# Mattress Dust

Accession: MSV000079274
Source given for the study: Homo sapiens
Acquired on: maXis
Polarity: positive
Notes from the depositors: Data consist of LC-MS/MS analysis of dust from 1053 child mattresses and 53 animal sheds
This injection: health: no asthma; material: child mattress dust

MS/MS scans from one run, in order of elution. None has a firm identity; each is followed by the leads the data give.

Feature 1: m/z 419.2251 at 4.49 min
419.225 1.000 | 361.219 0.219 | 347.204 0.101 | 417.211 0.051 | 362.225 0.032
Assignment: Tentatively CCCCOCCOCCOCCOCCOCCOCCOCC(=O)O (C18H36O9, [M+Na]+). Likely class: Carboxylic acids and derivatives. Estimated probability 0.70.
Possible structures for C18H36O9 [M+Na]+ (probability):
  CCCCOCCOCCOCCOCCOCCOCCOCC(=O)O (70%)
  not listed (30%)

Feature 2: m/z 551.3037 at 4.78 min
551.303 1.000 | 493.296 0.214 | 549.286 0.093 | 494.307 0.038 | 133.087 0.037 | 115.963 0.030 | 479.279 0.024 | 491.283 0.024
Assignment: Neutral losses: C2H4O2 to 491.283. Tentative formulas, best first: C33H43O7+ (score 0.13, explains 89%).

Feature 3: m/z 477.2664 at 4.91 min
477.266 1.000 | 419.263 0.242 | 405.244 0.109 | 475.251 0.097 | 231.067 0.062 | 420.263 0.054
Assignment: Tentative formulas, best first: C30H37O5+ (score 0.14, explains 100%).

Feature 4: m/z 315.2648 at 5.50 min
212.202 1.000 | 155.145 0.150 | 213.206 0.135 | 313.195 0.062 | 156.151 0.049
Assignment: Tentatively 2-[3-(decanoylamino)propyl-dimethylazaniumyl]acetate, CCCCCCCCCC(=O)NCCC[N+](C)(C)CC(=O)[O-] (C17H34N2O3, [M+H]+). Estimated probability 0.53.
Possible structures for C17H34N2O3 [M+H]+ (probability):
  2-[3-(decanoylamino)propyl-dimethylazaniumyl]acetate, CCCCCCCCCC(=O)NCCC[N+](C)(C)CC(=O)[O-] (53%)
  not listed (47%)
Peak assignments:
  155.145 = C10H19O+
  212.202 = C13H26NO+

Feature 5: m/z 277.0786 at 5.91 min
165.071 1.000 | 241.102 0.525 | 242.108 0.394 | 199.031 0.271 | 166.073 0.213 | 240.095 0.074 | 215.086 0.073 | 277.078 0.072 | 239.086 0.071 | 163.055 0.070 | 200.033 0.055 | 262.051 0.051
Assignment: [M+H-H2O]+ of C19H15ClO; a weak lead is (2-Chlorophenyl)diphenylmethanol, OC(c1ccccc1)(c1ccccc1)c1ccccc1Cl or something close to it. Likely class: Triphenyl compounds. Estimated probability 0.52.
Possible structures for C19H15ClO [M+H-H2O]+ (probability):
  (2-Chlorophenyl)diphenylmethanol, OC(c1ccccc1)(c1ccccc1)c1ccccc1Cl (44%)
  not listed (56%)
Peak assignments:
  163.055 = C13H7+
  165.071 = C13H9+
  199.031 = C13H8Cl+
  215.086 = C17H11+
  241.102 = C19H13+
  277.078 = C19H14Cl+ precursor

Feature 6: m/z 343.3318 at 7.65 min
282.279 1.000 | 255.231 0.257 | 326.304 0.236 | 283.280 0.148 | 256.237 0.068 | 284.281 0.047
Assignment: Likely formula C20H42N2O2 ([M+H]+, ion C20H43N2O2+). Estimated probability 0.99.
Possible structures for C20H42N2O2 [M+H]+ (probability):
  N-[2-(2-hydroxyethylamino)ethyl]hexadecanamide, CCCCCCCCCCCCCCCC(=O)NCCNCCO (30%)
  CCCCCCCCCCCCCCCC(=O)N(CCN)CCO (in silico) (9%)
  not listed (61%)
Peak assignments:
  255.231 = C16H31O2+
  282.279 = C18H36NO+
  326.304 = C20H40NO2+

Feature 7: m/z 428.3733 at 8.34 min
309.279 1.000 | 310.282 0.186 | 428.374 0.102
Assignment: [M]+ of C25H50NO4; a weak lead is CCCCCCCCC=CCCCCCCCC(=O)OCC[N+](C)(CCO)CCO or something close to it. Estimated probability 0.59.
Possible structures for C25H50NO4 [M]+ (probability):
  CCCCCCCCC=CCCCCCCCC(=O)OCC[N+](C)(CCO)CCO (59%)
  not listed (41%)
Peak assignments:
  309.279 = C20H37O2+
  428.374 = C25H50NO4+ precursor

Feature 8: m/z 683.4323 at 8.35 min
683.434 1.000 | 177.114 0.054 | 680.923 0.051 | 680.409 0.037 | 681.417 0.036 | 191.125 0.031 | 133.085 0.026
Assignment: Best ion formula, uncertain: C37H63O11+. This scan alone may not settle the call.

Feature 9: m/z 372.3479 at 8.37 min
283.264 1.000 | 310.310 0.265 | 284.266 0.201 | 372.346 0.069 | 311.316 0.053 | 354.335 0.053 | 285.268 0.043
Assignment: Likely formula C22H45NO3 ([M+H]+, ion C22H46NO3+). Estimated probability 0.82.
Possible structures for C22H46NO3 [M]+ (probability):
  2-hexadecanoyloxyethyl-(2-hydroxyethyl)-dimethylazanium, CCCCCCCCCCCCCCCC(=O)OCC[N+](C)(C)CCO (11%)
  not listed (89%)
Peak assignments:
  283.264 = C18H35O2+
  310.310 = C20H40NO+
  354.335 = C22H44NO2+
  372.346 = C22H46NO3+ precursor

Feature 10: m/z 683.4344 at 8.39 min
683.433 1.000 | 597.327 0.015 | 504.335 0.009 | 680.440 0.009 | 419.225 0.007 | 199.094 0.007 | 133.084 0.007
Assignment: [M+H]+ of C37H62O11, probably Dereplicator Identification - 26-deoxylaidlomycin, CCC(=O)OC(C(C)C(=O)O)C(C)C1OC2(CCC(C)(C3CCC(C)(C4OC(C5OC(C)(O)C(C)CC5C)CC4C)O3)O2)CC(O)C1C. Estimated probability 0.80.
Possible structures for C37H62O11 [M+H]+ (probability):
  Dereplicator Identification - 26-deoxylaidlomycin, CCC(=O)OC(C(C)C(=O)O)C(C)C1OC2(CCC(C)(C3CCC(C)(C4OC(C5OC(C)(O)C(C)CC5C)CC4C)O3)O2)CC(O)C1C (80%)
  not listed (20%)
Peak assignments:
  419.225 = C20H35O9+
  597.327 = C31H49O11+
  683.433 = C37H63O11+ precursor

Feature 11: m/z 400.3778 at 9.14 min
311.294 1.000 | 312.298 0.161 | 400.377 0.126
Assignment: [M]+ of C24H50NO3; a weak lead is 2-hydroxyethyl-dimethyl-(2-octadecanoyloxyethyl)azanium, CCCCCCCCCCCCCCCCCC(=O)OCC[N+](C)(C)CCO or something close to it. Estimated probability 0.59.
Possible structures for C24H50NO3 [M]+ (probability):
  2-hydroxyethyl-dimethyl-(2-octadecanoyloxyethyl)azanium, CCCCCCCCCCCCCCCCCC(=O)OCC[N+](C)(C)CCO (59%)
  not listed (41%)
Peak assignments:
  311.294 = C20H39O2+
  400.377 = C24H50NO3+ precursor

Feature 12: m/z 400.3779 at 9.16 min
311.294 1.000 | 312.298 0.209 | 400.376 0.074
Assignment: [M]+ of C24H50NO3; a weak lead is 2-hydroxyethyl-dimethyl-(2-octadecanoyloxyethyl)azanium, CCCCCCCCCCCCCCCCCC(=O)OCC[N+](C)(C)CCO or something close to it. Estimated probability 0.59.
Possible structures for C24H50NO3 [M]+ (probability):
  2-hydroxyethyl-dimethyl-(2-octadecanoyloxyethyl)azanium, CCCCCCCCCCCCCCCCCC(=O)OCC[N+](C)(C)CCO (59%)
  not listed (41%)
Peak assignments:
  311.294 = C20H39O2+
  400.376 = C24H50NO3+ precursor

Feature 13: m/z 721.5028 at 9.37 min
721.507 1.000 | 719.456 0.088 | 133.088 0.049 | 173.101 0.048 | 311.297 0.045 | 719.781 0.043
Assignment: Best ion formula, uncertain: C36H74NaO12+. Another ion of the same compound would help confirm this.

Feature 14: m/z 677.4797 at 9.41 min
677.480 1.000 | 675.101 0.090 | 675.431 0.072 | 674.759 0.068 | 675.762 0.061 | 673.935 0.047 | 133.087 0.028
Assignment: Composition C34H70NaO11+; not identified further. Another ion of the same compound would help confirm this.

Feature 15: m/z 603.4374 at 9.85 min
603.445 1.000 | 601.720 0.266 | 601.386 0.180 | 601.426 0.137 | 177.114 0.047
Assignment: Best ion formula, uncertain: C31H64NaO9+. This scan alone may not settle the call.
